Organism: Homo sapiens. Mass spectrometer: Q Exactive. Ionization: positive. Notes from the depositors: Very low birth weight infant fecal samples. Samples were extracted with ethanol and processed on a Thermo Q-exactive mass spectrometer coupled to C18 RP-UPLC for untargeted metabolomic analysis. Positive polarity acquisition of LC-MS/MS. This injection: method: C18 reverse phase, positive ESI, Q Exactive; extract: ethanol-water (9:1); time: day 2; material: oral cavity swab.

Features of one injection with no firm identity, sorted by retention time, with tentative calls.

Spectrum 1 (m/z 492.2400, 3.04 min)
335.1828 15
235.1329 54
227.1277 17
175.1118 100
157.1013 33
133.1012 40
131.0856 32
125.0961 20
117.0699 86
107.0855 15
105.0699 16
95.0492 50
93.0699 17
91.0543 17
Small ions: 157.1013 C12H13+, 133.1012 C10H13+, 131.0856 C10H11+, 117.0699 C9H9+, 91.0543 C7H7+. Tentative formulas, best first: C26H38NO6S+ (score 0.13, explains 100%); C29H34NO6+ (score 0.10, explains 96%). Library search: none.

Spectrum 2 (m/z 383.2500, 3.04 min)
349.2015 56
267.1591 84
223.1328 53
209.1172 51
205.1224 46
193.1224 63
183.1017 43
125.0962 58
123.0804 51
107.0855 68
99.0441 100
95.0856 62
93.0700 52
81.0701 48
Small ions: 107.0855 C8H11+, 95.0856 C7H11+, 93.0700 C7H9+, 81.0701 C6H9+. No formula scored well. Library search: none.

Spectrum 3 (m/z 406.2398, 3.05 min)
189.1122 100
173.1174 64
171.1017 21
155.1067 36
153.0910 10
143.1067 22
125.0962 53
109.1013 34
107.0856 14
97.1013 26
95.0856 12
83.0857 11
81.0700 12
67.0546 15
Small ions: 109.1013 C8H13+, 107.0856 C8H11+, 97.1013 C7H13+, 81.0700 C6H9+, 67.0546 C5H7+. No formula scored well. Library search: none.

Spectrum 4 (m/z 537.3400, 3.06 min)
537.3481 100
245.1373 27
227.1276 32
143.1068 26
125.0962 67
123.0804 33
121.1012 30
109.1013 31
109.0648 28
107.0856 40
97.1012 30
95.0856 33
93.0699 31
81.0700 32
Small ions: 109.1013 C8H13+, 107.0856 C8H11+, 95.0856 C7H11+, 93.0699 C7H9+, 81.0700 C6H9+. Tentative formulas, best first: C30H49O8+ (score 0.25, explains 100%). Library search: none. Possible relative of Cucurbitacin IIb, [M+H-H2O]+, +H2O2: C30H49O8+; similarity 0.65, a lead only.

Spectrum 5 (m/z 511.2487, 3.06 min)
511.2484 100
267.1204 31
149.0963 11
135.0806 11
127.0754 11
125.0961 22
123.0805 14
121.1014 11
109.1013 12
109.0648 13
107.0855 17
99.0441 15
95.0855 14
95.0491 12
Peaks explained: 267.1204 C12H20NaO5+, 125.0961 C8H13O+, 107.0855 C8H11+, 99.0441 C5H7O2+. Tentative composition C24H40NaO10+.

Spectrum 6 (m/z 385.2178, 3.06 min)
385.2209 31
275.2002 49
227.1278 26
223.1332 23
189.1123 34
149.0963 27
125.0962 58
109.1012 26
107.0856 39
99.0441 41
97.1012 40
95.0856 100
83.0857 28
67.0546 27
Small ions: 107.0856 C8H11+, 97.1012 C7H13+, 95.0856 C7H11+, 83.0857 C6H11+, 67.0546 C5H7+. No formula scored well. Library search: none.

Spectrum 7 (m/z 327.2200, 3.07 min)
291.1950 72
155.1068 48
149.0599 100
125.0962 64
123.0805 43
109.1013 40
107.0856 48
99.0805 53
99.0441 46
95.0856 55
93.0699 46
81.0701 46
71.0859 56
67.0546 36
Small ions: 107.0856 C8H11+, 95.0856 C7H11+, 93.0699 C7H9+, 81.0701 C6H9+, 71.0859 C5H11+. No formula scored well. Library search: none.

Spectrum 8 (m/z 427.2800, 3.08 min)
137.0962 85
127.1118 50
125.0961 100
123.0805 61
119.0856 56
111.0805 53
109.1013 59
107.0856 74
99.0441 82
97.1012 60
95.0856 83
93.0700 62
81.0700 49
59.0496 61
Tentative composition C22H39N2O6+. A better scan would help confirm this.

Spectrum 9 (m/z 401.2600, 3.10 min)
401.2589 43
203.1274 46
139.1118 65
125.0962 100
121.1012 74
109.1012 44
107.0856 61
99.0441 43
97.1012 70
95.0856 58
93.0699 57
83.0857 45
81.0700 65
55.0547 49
Small ions: 121.1012 C9H13+, 107.0856 C8H11+, 97.1012 C7H13+, 95.0856 C7H11+, 81.0700 C6H9+. No formula scored well. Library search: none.

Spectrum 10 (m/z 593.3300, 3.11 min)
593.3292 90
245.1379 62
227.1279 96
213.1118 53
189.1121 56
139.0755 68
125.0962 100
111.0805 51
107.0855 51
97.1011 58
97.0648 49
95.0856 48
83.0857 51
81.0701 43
Tentative composition C30H50NaO10+. Another ion of the same compound would help confirm this.

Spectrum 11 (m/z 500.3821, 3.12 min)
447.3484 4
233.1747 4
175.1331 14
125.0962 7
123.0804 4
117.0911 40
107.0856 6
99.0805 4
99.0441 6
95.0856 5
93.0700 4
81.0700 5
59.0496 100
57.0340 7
Main product ions: 117.0911 C6H13O2+, 59.0496 C3H7O+. [M+NH4]+ of C24H50O9; best candidate, uncertain: PPG (8), CC(O)COC(C)COC(C)COC(C)COC(C)COC(C)COC(C)COC(C)CO.
Chance of each structure for C24H50O9 [M+NH4]+: PPG (8), CC(O)COC(C)COC(C)COC(C)COC(C)COC(C)COC(C)COC(C)CO: 0.59 | CC(O)COC(C)COC(C)COC(C)COCC(C)OCC(C)OCC(C)OCC(C)O: 0.08 | none of these: 0.33

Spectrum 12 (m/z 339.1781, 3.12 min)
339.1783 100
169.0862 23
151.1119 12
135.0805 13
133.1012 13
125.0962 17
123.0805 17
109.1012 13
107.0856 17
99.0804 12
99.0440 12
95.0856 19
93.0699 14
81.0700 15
Ion C16H28NaO6+, likely [M+Na]+ of C16H28O6; structure open. Another ion of the same compound would help confirm this.

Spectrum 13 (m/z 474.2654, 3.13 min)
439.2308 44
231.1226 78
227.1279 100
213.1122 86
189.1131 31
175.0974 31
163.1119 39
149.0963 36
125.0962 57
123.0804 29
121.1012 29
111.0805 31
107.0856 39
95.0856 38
Small ions: 121.1012 C9H13+, 107.0856 C8H11+, 95.0856 C7H11+. No formula scored well. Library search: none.

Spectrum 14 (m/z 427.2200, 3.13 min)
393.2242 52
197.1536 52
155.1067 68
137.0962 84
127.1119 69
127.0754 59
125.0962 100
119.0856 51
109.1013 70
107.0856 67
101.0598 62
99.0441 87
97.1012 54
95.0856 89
Small ions: 119.0856 C9H11+, 109.1013 C8H13+, 107.0856 C8H11+, 97.1012 C7H13+, 95.0856 C7H11+. No formula scored well. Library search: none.

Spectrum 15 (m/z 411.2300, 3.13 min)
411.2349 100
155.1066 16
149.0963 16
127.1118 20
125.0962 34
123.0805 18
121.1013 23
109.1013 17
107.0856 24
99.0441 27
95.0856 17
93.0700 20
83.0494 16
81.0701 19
Small ions: 121.1013 C9H13+, 107.0856 C8H11+, 95.0856 C7H11+, 93.0700 C7H9+, 81.0701 C6H9+. Tentative formulas, best first: C22H36O5P+ (score 0.14, explains 100%). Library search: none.

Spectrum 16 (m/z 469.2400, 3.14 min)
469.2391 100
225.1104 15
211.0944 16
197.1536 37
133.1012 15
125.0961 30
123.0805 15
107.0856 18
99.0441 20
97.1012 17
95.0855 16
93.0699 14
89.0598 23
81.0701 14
Fragments: 197.1536 C12H21O2+, 125.0961 C8H13O+, 89.0598 C4H9O2+. Tentative composition C22H38NaO9+.

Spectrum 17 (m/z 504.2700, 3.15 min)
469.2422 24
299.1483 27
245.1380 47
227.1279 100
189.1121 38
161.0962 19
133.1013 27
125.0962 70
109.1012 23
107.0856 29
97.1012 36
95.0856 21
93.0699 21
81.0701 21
Small ions: 133.1013 C10H13+, 109.1012 C8H13+, 107.0856 C8H11+, 97.1012 C7H13+, 81.0701 C6H9+. Tentative formulas, best first: C26H38N3O7+ (score 0.08, explains 95%). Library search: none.

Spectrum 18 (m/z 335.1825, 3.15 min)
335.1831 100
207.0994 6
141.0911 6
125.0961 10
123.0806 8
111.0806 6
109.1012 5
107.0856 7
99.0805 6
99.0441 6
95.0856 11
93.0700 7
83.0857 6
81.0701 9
Ion C17H28NaO5+, likely [M+Na]+ of C17H28O5; structure open. A better scan would help confirm this.

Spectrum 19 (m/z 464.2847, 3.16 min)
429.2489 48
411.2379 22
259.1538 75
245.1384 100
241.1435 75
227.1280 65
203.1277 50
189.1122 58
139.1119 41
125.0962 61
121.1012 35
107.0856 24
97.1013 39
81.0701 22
Mass differences fit H2O + NH3 to 429.2489. Peaks explained: 259.1538 C13H23O5+, 245.1384 C12H21O5+. Tentative composition C22H42NO9+.

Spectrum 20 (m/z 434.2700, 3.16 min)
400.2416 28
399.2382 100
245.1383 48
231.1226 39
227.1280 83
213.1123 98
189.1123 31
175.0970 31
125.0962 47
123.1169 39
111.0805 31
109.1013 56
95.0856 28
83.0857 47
Small ions: 123.1169 C9H15+, 109.1013 C8H13+, 95.0856 C7H11+, 83.0857 C6H11+. No formula scored well. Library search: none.

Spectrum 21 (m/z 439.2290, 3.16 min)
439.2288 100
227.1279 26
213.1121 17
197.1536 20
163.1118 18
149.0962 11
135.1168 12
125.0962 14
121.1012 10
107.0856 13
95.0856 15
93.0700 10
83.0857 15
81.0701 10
Ion C21H36NaO8+, likely [M+Na]+ of C21H36O8; structure open. A better scan would help confirm this.

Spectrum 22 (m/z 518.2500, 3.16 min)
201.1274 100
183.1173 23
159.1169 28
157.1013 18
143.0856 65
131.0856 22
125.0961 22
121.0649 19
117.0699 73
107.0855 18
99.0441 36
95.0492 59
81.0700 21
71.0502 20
Small ions: 159.1169 C12H15+, 143.0856 C11H11+, 131.0856 C10H11+, 117.0699 C9H9+, 81.0700 C6H9+. Tentative formulas, best first: C24H41NO9P+ (score 0.23, explains 100%). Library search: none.

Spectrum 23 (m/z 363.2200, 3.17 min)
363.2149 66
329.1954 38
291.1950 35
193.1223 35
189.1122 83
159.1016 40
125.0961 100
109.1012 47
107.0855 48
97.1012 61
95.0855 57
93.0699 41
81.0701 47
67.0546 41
Small ions: 109.1012 C8H13+, 107.0855 C8H11+, 97.1012 C7H13+, 95.0855 C7H11+, 81.0701 C6H9+. Tentative formulas, best first: C18H35O5S+ (score 0.21, explains 95%). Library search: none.

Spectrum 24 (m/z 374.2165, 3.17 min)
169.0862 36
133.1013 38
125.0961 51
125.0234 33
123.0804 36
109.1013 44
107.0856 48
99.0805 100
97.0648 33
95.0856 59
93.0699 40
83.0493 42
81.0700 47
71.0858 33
Fragments: 125.0961 C8H13O+, 109.1013 C8H13+, 107.0856 C8H11+, 99.0805 C6H11O+, 95.0856 C7H11+, 81.0700 C6H9+. Ion C18H32NO7+, likely [M+NH4]+ of C18H28O7; structure open.

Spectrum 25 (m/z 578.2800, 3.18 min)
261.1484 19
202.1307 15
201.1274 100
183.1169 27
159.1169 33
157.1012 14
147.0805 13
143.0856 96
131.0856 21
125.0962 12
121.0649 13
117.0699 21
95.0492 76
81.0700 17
Fragments: 201.1274 C14H17O+, 143.0856 C11H11+, 95.0492 C6H7O+. Ion C26H44NO13+, likely [M+NH4]+ of C26H40O13; structure open.

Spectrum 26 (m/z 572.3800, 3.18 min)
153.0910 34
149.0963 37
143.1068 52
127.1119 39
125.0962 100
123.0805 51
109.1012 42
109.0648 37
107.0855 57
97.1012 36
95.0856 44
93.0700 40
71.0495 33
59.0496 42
Small ions: 109.1012 C8H13+, 107.0855 C8H11+, 95.0856 C7H11+, 93.0700 C7H9+, 59.0496 C3H7O+. Tentative formulas, best first: C30H54NO9+ (score 0.40, explains 100%). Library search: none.

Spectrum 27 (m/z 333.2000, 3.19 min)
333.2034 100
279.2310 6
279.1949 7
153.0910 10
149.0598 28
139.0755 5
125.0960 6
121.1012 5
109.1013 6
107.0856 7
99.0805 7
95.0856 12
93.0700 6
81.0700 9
Small ions: 109.1013 C8H13+, 107.0856 C8H11+, 95.0856 C7H11+, 93.0700 C7H9+, 81.0700 C6H9+. Tentative formulas, best first: C15H29N2O6+ (score 0.09, explains 90%). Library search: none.

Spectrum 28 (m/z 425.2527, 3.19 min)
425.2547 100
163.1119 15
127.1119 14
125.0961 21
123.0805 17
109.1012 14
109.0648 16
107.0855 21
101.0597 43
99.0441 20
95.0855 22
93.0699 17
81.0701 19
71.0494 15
Tentative formulas, best first: C23H37O7+ (score 0.51, explains 100%). Under C23H37O7+: main product ions: 107.0855 C8H11+, 101.0597 C5H9O2+, 95.0855 C7H11+. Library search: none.

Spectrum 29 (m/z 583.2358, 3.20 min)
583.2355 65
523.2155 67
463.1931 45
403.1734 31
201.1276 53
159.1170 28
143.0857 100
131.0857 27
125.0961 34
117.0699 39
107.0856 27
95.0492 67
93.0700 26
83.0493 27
Mass differences fit C2H4O2 to 523.2155, C6H12O6 to 403.1734. Fragment formulas: 463.1931 C22H32NaO9+, 201.1276 C14H17O+, 143.0857 C11H11+, 125.0961 C8H13O+, 117.0699 C9H9+, 95.0492 C6H7O+. Tentative composition C26H40NaO13+.
